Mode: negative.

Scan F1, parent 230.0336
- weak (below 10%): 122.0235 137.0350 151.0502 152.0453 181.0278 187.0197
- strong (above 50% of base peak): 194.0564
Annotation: [M+Cl]- of C8H9N3O3; best candidate, uncertain: N'-(4-nitrophenyl)acetohydrazide, CC(=O)NNc1ccc([N+](=O)[O-])cc1. (p = 0.54). Retention time: 5.7 min.
Peaks:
194.0564 = C8H8N3O3- (loss of HCl)
152.0453 = C6H6N3O2- (loss of C2H3ClO)
151.0502 = C7H7N2O2- (loss of CH2ClNO)
Candidates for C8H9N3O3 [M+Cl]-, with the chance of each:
N'-(4-nitrophenyl)acetohydrazide, CC(=O)NNc1ccc([N+](=O)[O-])cc1, p=0.54
none of these, p=0.46

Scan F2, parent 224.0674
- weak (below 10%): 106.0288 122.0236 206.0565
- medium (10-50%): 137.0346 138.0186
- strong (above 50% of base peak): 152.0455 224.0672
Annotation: Likely 2-hydroxy-N'-(4-nitrophenyl)propanehydrazide, CC(O)C(=O)NNc1ccc([N+](=O)[O-])cc1 (C9H11N3O4, [M-H]-). Likely class: Benzene and substituted derivatives. (p = 0.72). Retention time: 5.5 min.
Peaks:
224.0672 = C9H10N3O4- precursor
152.0455 = C6H6N3O2- (*NNc1ccc([N+](=O)[O-])cc1)
138.0186 = C6H4NO3- (loss of C3H6N2O)
137.0346 = C6H5N2O2- (*Nc1ccc([N+](=O)[O-])cc1)
122.0236 = C6H4NO2- (*c1ccc([N+](=O)[O-])cc1)
Candidates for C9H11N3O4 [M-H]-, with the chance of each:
2-hydroxy-N'-(4-nitrophenyl)propanehydrazide, CC(O)C(=O)NNc1ccc([N+](=O)[O-])cc1, p=0.72
none of these, p=0.28

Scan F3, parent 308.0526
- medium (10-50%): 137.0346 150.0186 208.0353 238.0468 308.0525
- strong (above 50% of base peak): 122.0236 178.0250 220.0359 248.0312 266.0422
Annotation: Ion formula probably C12H10N3O7-. (p = 0.51). Retention time: 5.3 min.
Peaks:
308.0525 = C12H10N3O7- precursor
248.0312 = C10H6N3O5- (loss of C2H4O2)
238.0468 = C9H8N3O5- (loss of C3H2O2)
220.0359 = C9H6N3O4- (loss of C3H4O3)
208.0353 = C8H6N3O4-
178.0250 = C7H4N3O3-
150.0186 = C7H4NO3-
137.0346 = C6H5N2O2-
122.0236 = C6H4NO2-

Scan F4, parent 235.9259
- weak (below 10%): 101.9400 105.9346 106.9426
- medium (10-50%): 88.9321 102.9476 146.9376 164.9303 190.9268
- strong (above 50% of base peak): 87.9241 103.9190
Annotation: Reads as inorganic or metal-containing ion. (p = 0.80). Retention time: 7.3 min.

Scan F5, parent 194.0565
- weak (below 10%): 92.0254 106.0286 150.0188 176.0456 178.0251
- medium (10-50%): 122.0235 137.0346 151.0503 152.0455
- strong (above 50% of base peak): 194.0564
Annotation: Tentatively N'-(4-nitrophenyl)acetohydrazide, CC(=O)NNc1ccc([N+](=O)[O-])cc1 or a related isomer (C8H9N3O3, [M-H]-). (p = 0.51). Retention time: 5.9 min.
Peaks:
194.0564 = C8H8N3O3- precursor
178.0251 = C7H4N3O3- (loss of CH4)
176.0456 = C8H6N3O2- (loss of H2O)
152.0455 = C6H6N3O2- (loss of C2H2O)
151.0503 = C7H7N2O2- (loss of HNCO)
150.0188 = C7H4NO3- (loss of CH4N2)
137.0346 = C6H5N2O2- (loss of C2H3NO)
122.0235 = C6H4NO2- (loss of C2H4N2O)
106.0286 = C6H4NO- (loss of C2H4N2O2)
92.0254 = C4H2N3-
Candidates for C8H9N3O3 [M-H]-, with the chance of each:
N'-(4-nitrophenyl)acetohydrazide, CC(=O)NNc1ccc([N+](=O)[O-])cc1, p=0.33
none of these, p=0.67

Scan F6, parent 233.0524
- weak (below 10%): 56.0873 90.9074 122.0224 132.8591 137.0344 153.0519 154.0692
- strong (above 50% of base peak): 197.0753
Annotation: Ion formula probably C9H14ClN2OS-. A better scan would help confirm this. (p = 0.83). Retention time: 5.7 min.
Peaks:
197.0753 = C9H13N2OS- (loss of HCl)
154.0692 = C8H12NS- (loss of CH2ClNO)

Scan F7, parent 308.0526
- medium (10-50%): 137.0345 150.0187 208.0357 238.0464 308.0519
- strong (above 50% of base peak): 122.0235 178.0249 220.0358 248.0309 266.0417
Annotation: Ion formula probably C12H10N3O7-. (p = 0.51). Retention time: 5.9 min.
Peaks:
308.0519 = C12H10N3O7- precursor
266.0417 = C10H8N3O6- (loss of C2H2O)
248.0309 = C10H6N3O5- (loss of C2H4O2)
238.0464 = C9H8N3O5- (loss of C3H2O2)
220.0358 = C9H6N3O4- (loss of C3H4O3)
208.0357 = C8H6N3O4-
178.0249 = C7H4N3O3-
150.0187 = C7H4NO3-
137.0345 = C6H5N2O2-
122.0235 = C6H4NO2-

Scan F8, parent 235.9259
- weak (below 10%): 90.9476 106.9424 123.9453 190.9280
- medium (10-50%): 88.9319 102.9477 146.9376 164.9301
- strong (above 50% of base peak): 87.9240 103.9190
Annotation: Reads as inorganic or metal-containing ion. (p = 0.80). Retention time: 8.3 min.

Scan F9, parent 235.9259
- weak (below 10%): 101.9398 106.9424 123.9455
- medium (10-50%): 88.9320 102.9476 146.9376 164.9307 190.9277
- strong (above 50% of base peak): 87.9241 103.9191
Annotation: Reads as inorganic or metal-containing ion. (p = 0.80). Retention time: 7.7 min.

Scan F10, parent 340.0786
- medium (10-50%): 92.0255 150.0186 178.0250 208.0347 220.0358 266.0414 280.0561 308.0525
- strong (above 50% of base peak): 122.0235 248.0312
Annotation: Mass differences fit CH4O to 308.0525, C2H4O2 to 280.0561, C6H10O5 to 178.0250. Formula: undetermined. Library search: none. Retention time: 6.8 min.

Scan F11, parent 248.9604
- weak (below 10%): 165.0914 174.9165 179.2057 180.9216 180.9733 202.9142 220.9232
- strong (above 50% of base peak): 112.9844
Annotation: Reads as inorganic or metal-containing ion. (p = 0.80). Retention time: 7.5 min.

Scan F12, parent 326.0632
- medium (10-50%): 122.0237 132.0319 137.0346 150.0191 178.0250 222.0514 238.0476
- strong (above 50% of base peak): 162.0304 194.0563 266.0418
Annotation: Mass differences fit C2H4O2 to 266.0418. Formula candidates: C13H16N3O3S2- 0.62; C12H12N3O8- 0.14. The first would be C13H17N3O3S2 as [M-H]-. Under C13H16N3O3S2-: fragments: 266.0418 C11H12N3OS2-, 238.0476 C10H12N3S2-, 194.0563 C8H8N3O3-, 178.0250 C7H4N3O3-, 162.0304 C7H4N3O2-, 150.0191 C7H4NO3-, 137.0346 C6H5N2O2-, 122.0237 C6H4NO2-. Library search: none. Retention time: 5.5 min.

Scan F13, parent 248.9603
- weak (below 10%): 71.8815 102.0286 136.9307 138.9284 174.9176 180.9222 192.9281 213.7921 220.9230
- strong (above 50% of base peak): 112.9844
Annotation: Reads as inorganic or metal-containing ion. (p = 0.80). Retention time: 6.8 min.

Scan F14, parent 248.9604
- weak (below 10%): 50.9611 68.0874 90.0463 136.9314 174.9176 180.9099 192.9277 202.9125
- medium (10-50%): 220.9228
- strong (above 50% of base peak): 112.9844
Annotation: Reads as inorganic or metal-containing ion. (p = 0.80). Retention time: 5.4 min.

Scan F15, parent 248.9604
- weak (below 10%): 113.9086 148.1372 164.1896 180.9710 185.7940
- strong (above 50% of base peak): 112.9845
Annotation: Reads as inorganic or metal-containing ion. (p = 0.65). Retention time: 8.7 min.

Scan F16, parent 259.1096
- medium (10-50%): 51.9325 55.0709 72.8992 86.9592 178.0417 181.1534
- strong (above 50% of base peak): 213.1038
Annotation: Mass differences fit CH2O2 to 213.1038. Formula candidates: C12H20O4P- 0.16. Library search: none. Retention time: 6.9 min.

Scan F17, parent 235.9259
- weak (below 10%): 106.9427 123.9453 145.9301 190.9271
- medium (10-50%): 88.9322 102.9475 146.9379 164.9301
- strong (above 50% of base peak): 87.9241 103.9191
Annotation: Reads as inorganic or metal-containing ion. (p = 0.80). Retention time: 8.0 min.

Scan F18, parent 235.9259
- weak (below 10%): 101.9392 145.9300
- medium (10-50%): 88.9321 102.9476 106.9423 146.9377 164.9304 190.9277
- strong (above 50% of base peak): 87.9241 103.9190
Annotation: Reads as inorganic or metal-containing ion. (p = 0.80). Retention time: 5.9 min.

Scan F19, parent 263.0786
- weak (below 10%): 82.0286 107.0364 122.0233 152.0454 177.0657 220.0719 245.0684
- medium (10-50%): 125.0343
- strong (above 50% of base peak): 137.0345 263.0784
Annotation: Likely formula C11H12N4O4 ([M-H]-, ion C11H11N4O4-). (p = 0.85). Retention time: 5.2 min.
Peaks:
263.0784 = C11H11N4O4- precursor
137.0345 = C6H5N2O2-
125.0343 = C5H5N2O2-
Candidates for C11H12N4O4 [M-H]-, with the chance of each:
N'-(4-nitrophenyl)-5-oxopyrrolidine-2-carbohydrazide, O=C1CCC(C(=O)NNc2ccc([N+](=O)[O-])cc2)N1, p=0.38
none of these, p=0.62

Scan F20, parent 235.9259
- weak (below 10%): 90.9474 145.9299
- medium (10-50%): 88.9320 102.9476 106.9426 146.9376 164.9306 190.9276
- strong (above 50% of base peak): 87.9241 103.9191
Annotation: Reads as inorganic or metal-containing ion. (p = 0.80). Retention time: 6.6 min.

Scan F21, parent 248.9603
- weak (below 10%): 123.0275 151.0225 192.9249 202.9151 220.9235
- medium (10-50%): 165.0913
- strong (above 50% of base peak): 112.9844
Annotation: Reads as inorganic or metal-containing ion. (p = 0.80). Retention time: 7.2 min.

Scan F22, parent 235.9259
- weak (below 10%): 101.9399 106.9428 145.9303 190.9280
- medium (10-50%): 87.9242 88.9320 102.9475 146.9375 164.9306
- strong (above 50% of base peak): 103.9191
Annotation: Reads as inorganic or metal-containing ion. (p = 0.80). Retention time: 8.7 min.

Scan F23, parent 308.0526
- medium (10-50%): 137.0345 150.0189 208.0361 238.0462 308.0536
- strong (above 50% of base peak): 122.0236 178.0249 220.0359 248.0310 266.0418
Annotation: Ion formula probably C12H10N3O7-. (p = 0.51). Retention time: 7.7 min.
Peaks:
308.0536 = C12H10N3O7- precursor
248.0310 = C10H6N3O5- (loss of C2H4O2)
238.0462 = C9H8N3O5- (loss of C3H2O2)
220.0359 = C9H6N3O4- (loss of C3H4O3)
208.0361 = C8H6N3O4-
178.0249 = C7H4N3O3-
150.0189 = C7H4NO3-
137.0345 = C6H5N2O2-
122.0236 = C6H4NO2-

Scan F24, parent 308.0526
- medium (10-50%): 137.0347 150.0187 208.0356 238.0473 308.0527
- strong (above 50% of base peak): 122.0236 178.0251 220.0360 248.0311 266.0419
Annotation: Ion formula probably C12H10N3O7-. (p = 0.51). Retention time: 7.1 min.
Peaks:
308.0527 = C12H10N3O7- precursor
248.0311 = C10H6N3O5- (loss of C2H4O2)
238.0473 = C11H10O6-•
220.0360 = C9H6N3O4- (loss of C3H4O3)
208.0356 = C8H6N3O4-
178.0251 = C7H4N3O3-
150.0187 = C7H4NO3-
137.0347 = C6H5N2O2-
122.0236 = C6H4NO2-

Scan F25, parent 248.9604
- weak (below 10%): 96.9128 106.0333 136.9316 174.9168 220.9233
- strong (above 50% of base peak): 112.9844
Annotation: Reads as salt cluster ion (C4H4O8Na3-). A better scan would help confirm this. (p = 0.95). Retention time: 7.9 min.

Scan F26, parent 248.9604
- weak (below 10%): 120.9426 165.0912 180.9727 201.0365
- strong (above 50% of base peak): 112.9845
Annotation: Reads as inorganic or metal-containing ion. (p = 0.65). Retention time: 8.2 min.

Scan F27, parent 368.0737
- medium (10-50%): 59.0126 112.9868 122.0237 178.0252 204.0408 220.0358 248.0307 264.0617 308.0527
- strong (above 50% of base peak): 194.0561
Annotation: Mass differences fit C2H4O2 to 308.0527. Formula: undetermined. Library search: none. Retention time: 6.1 min.

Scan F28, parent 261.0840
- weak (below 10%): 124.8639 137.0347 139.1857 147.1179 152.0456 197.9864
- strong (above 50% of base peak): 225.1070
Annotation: Mass differences fit HCl to 225.1070. Formula: undetermined. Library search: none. Retention time: 8.2 min.

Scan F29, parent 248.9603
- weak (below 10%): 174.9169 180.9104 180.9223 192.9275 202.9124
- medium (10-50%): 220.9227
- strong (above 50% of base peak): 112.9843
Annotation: Reads as inorganic or metal-containing ion. (p = 0.80). Retention time: 4.9 min.

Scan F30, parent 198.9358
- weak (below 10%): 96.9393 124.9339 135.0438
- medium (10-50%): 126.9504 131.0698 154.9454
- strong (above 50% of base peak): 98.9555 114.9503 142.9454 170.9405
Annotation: Reads as inorganic or metal-containing ion. (p = 0.80). Retention time: 5.3 min.

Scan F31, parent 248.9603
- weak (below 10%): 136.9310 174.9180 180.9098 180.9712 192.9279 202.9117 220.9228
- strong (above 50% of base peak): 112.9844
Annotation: Reads as inorganic or metal-containing ion. (p = 0.80). Retention time: 6.1 min.

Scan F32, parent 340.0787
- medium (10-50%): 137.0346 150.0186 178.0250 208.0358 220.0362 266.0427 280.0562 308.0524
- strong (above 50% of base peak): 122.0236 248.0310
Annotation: Mass differences fit CH4O to 308.0524, C2H4O2 to 280.0562, C5H8O4 to 208.0358, C6H10O5 to 178.0250. Formula: undetermined. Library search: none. Retention time: 7.1 min.

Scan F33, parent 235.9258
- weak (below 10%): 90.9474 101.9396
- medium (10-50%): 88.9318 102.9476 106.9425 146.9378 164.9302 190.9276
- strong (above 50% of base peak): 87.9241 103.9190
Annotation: Reads as inorganic or metal-containing ion. (p = 0.80). Retention time: 7.0 min.

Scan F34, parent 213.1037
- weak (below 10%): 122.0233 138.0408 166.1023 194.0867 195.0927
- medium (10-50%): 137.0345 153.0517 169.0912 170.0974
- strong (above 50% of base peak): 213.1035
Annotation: Mass differences fit HNCO to 170.0974. Formula: undetermined. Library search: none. Retention time: 6.9 min.

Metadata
Organism: Homo sapiens
Acquired on: Thermo Q Exactive HF hybrid Orbitrap
Method: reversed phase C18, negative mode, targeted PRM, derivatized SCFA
Time: infancy
Material: stool
Clinical group: no peanut allergy
Sample metadata: chromatography: Reversed phase; Acquity BEH C18 (150 x 2mm, 1.7um); treatment: control_infant
Project: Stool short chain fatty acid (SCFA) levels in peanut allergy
